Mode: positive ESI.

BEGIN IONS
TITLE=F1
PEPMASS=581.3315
211.0933 4 C9H16NaO4+
227.1260 6 C10H20NaO4+
301.1463 5
371.2414 4
393.2255 20
394.2383 3 C22H34O6+•
437.2155 15 C21H34NaO8+
558.0138 5
579.3174 7
581.3285 100 precursor
END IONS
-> Ion formula probably C29H50NaO10+. RT = 7.6 min

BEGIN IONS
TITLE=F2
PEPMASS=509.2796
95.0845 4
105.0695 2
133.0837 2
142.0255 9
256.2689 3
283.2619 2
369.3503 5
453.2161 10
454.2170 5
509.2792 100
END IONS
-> The ion is C29H43NaO4P+. Another ion of the same compound would help confirm this. RT = 8.1 min

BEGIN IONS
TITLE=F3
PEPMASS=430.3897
311.2936 100 C20H39O2+
312.2991 28
430.3900 10 precursor
END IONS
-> [M]+ of C25H52NO4; a weak lead is bis(2-hydroxyethyl)-methyl-(2-octadecanoyloxyethyl)azanium, CCCCCCCCCCCCCCCCCC(=O)OCC[N+](C)(CCO)CCO or something close to it. RT = 8.1 min.
Possible structures (probability): bis(2-hydroxyethyl)-methyl-(2-octadecanoyloxyethyl)azanium, CCCCCCCCCCCCCCCCCC(=O)OCC[N+](C)(CCO)CCO as [M]+: 0.62; 2-(2-prop-2-enoxyethoxy)ethyl octadecanoate, C=CCOCCOCCOC(=O)CCCCCCCCCCCCCCCCC as [M+NH4]+: 0.04; 2-[2-[2-(methylamino)ethoxy]ethoxy]ethyl octadecanoate, CCCCCCCCCCCCCCCCCC(=O)OCCOCCOCCNC as [M+H]+: 0.03; none of these: 0.31

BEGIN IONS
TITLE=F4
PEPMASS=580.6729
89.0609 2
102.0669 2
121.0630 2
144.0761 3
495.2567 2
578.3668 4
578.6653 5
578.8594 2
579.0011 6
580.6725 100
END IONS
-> Small ions: 144.0761 C5H10N3O2+, 89.0609 C4H9O2+. RT = 7.4 min

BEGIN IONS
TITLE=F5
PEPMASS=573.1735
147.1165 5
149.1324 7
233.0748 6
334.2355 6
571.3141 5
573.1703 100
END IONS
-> Ion formula probably C30H30NaO10+. A better scan would help confirm this. RT = 7.3 min

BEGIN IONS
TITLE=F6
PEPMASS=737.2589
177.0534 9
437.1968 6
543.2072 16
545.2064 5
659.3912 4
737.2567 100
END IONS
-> Ion formula probably C40H42NaO12+. RT = 6.4 min

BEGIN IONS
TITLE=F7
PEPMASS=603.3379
125.0960 37 C8H13O+
153.0912 16 C9H13O2+
171.1013 42 C9H15O3+
189.1125 28 C9H17O4+
227.1275 100 C12H19O4+
228.1318 15
397.2224 59 C21H33O7+
398.2267 15
415.2338 58 C21H35O8+
567.3132 16 C30H47O10+ loss of 2 H2O
END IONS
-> Ion formula probably C30H51O12+. RT = 6.4 min

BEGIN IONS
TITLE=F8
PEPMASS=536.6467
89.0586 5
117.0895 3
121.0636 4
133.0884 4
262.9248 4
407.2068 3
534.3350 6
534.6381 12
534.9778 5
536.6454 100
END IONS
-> Likely inorganic or metal-containing ion. A better scan would help confirm this. RT = 7.4 min

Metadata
Species: Homo sapiens
MS platform: maXis
Study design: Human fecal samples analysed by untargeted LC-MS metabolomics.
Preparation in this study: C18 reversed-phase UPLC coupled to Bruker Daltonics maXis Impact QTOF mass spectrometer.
Material: feces
Method: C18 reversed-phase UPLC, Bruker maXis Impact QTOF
Data set: ONR - Human- QTOF
Repository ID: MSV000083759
